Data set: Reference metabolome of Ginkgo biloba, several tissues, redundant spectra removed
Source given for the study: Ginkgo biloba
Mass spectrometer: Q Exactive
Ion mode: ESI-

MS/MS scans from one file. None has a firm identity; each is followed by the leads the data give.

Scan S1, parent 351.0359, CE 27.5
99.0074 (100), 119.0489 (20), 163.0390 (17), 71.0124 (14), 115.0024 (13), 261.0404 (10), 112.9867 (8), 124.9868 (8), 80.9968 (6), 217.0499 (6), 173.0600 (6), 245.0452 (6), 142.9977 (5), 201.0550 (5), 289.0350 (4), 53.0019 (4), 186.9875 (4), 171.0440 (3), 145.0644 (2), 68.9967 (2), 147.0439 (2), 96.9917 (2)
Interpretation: C15H11O10-; most likely C15H12O10 as [M-H]-. No structure assigned.

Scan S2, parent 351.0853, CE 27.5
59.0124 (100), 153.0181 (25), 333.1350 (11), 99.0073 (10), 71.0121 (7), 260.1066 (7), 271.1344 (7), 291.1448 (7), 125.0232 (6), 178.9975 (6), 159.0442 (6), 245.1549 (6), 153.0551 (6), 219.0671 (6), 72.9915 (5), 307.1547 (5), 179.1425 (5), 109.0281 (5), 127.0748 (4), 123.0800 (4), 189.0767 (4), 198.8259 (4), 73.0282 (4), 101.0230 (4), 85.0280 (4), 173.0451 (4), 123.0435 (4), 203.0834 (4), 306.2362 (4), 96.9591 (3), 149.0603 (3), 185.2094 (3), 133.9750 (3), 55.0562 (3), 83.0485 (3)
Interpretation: Best ion formula, uncertain: C14H20ClO8-.

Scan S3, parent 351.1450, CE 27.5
245.1546 (100, C16H21O2-), 217.1593 (90, C15H21O-), 333.1348 (83, C18H21O6- (loss of H2O)), 351.1453 (59, C18H23O7- precursor), 181.1227 (24, C11H17O2-), 289.1447 (21, C17H21O4- (loss of CH2O3)), 263.1655 (21, C16H23O3- (loss of C2O4)), 215.1442 (15, C15H19O-), 99.0439 (14), 151.0754 (12), 127.0389 (10), 209.1180 (10, C12H17O3-), 307.1541 (8), 151.1117 (7), 159.0443 (7), 115.0390 (7), 187.0751 (7), 83.0488 (6), 159.0804 (6), 334.1387 (5), 97.0280 (5), 133.0645 (5), 235.1710 (5, C15H23O2-), 69.0331 (5), 218.1629 (5), 149.0960 (5), 243.1392 (5, C16H19O2-), 246.1586 (5), 149.0599 (4), 261.1501 (4, C16H21O3- (loss of C2H2O4)), 153.1276 (4), 234.1263 (4), 179.0703 (3), 125.0230 (3), 216.1161 (3), 95.0489 (3)
Interpretation: C18H23O7-; most likely C18H24O7 as [M-H]-. No structure assigned. Estimated probability 0.79.

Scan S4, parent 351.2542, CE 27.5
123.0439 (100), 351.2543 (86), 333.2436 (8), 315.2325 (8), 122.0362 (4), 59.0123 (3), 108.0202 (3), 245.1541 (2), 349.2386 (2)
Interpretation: C21H35O4-; most likely C21H36O4 as [M-H]-. No structure assigned.

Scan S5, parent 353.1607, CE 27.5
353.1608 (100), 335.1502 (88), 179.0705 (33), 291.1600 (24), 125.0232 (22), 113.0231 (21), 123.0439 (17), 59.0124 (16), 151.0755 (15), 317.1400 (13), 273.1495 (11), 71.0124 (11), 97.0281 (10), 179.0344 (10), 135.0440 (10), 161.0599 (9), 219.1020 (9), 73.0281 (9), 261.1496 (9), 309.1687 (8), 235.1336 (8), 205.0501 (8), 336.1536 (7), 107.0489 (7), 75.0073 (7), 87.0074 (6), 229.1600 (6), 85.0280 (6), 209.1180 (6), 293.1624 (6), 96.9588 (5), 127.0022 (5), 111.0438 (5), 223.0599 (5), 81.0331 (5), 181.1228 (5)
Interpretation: C18H25O7-; most likely C18H26O7 as [M-H]-. No structure assigned.

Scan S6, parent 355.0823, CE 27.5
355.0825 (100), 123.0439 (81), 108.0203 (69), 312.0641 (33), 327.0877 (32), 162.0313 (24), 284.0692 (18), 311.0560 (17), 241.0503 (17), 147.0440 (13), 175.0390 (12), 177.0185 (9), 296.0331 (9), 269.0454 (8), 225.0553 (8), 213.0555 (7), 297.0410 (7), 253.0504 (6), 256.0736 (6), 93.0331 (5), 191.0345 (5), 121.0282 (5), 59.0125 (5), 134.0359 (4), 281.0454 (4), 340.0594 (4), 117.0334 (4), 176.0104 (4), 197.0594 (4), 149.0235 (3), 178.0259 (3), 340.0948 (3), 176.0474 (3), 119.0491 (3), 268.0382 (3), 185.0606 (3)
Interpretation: C19H15O7-; most likely C19H16O7 as [M-H]-. No structure assigned.

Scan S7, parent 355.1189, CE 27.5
355.1190 (100, C20H19O6- precursor), 175.0392 (90), 176.0469 (38), 219.0659 (37, C12H11O4-), 222.0527 (32, C11H10O5-•), 190.0627 (23), 295.0610 (21, C17H11O5- (loss of C3H8O)), 325.1080 (21, C19H17O5- (loss of CH2O)), 307.0612 (21, C18H11O5- (loss of C2H8O)), 204.0422 (20, C11H8O4-•), 311.0922 (18, C18H15O5- (loss of C2H4O)), 337.1082 (18, C20H17O5- (loss of H2O)), 279.0662 (18, C17H11O4- (loss of C3H8O2)), 208.0372 (17, C10H8O5-•), 322.0845 (15, C19H14O5-•), 296.0692 (14, C17H12O5-•), 147.0439 (14), 217.0503 (13, C12H9O4-), 218.0578 (12, C12H10O4-•), 310.0850 (11, C18H14O5-•), 267.0668 (8, C16H11O4- (loss of C4H8O2)), 189.0550 (7, C11H9O3-), 119.0490 (6), 291.0656 (6, C18H11O4- (loss of C2H8O2)), 306.0895 (5), 251.0710 (4, C16H11O3-), 59.0125 (4), 340.0953 (4), 327.1246 (4, C19H19O5- (loss of CO)), 239.0713 (4), 297.0764 (3), 294.0909 (3), 235.0765 (3), 223.0768 (2), 250.0645 (2), 231.0669 (2)
Interpretation: Ion formula C20H19O6-; adduct and structure open. Estimated probability 1.00.

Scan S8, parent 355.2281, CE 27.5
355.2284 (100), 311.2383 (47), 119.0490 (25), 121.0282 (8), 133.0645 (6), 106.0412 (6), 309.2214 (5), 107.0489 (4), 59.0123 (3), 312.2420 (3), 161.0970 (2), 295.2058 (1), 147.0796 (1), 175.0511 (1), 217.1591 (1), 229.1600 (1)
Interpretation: Ion formula C23H31O3-; adduct and structure open.

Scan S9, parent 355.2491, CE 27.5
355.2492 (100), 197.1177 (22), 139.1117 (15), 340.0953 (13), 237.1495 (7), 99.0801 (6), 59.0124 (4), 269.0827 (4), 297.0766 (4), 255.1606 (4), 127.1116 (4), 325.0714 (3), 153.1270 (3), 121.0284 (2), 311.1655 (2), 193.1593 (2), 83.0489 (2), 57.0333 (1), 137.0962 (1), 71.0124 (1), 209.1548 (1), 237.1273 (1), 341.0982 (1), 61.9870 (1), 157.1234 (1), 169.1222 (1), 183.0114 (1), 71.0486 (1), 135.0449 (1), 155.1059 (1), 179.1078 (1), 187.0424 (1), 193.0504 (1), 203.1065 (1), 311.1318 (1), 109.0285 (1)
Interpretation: C20H35O5-; most likely C20H36O5 as [M-H]-. No structure assigned.

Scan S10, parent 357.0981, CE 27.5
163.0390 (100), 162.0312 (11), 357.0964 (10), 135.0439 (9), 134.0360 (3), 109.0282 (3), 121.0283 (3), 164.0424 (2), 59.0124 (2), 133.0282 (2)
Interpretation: C19H17O7-; most likely C19H18O7 as [M-H]-. No structure assigned.

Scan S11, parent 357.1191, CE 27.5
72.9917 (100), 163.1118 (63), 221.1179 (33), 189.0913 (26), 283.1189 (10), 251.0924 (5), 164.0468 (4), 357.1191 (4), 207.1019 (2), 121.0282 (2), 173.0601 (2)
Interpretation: Best ion formula, uncertain: C16H21O9-.

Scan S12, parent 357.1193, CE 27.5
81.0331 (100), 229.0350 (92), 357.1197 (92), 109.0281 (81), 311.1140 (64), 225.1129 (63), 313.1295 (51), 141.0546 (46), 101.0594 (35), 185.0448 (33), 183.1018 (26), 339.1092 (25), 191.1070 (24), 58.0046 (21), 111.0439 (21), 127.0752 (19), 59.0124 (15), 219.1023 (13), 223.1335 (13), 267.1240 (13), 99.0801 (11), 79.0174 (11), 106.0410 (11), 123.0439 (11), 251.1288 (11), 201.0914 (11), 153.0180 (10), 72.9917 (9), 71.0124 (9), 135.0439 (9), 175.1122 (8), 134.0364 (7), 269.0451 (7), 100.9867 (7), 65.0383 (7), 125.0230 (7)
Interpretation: Ion formula C16H21O9-; adduct and structure open.

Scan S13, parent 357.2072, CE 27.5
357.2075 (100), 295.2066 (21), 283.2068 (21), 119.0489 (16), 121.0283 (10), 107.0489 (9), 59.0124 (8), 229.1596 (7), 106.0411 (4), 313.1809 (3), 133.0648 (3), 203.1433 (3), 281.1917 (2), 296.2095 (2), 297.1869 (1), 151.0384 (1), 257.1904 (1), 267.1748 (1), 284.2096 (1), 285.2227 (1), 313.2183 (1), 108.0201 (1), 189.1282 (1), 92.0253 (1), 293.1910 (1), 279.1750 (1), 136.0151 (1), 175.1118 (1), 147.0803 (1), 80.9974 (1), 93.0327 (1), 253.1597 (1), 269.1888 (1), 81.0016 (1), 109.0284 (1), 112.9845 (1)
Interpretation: C22H29O4-; most likely C22H30O4 as [M-H]-. No structure assigned.

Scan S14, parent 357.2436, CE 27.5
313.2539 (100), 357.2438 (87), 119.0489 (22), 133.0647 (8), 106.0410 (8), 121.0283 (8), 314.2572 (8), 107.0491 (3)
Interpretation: Neutral losses: CO2 to 313.2539. By mass alone: 106.0410 C5H4N3-. Formula: undetermined. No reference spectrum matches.

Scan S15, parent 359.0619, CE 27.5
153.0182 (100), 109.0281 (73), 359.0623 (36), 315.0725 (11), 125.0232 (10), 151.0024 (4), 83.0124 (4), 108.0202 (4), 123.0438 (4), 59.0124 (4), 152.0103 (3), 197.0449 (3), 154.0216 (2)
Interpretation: Neutral losses: CO2 to 315.0725. Ranked ion formulas (unconfirmed): C16H12FN4O3S- (score 0.46, explains 97%). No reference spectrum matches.

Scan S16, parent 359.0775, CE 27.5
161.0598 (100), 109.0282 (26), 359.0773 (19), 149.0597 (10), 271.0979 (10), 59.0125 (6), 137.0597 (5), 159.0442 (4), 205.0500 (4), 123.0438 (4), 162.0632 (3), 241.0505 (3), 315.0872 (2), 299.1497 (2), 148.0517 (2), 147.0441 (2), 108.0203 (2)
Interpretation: C18H15O8-; most likely C18H16O8 as [M-H]-. No structure assigned.
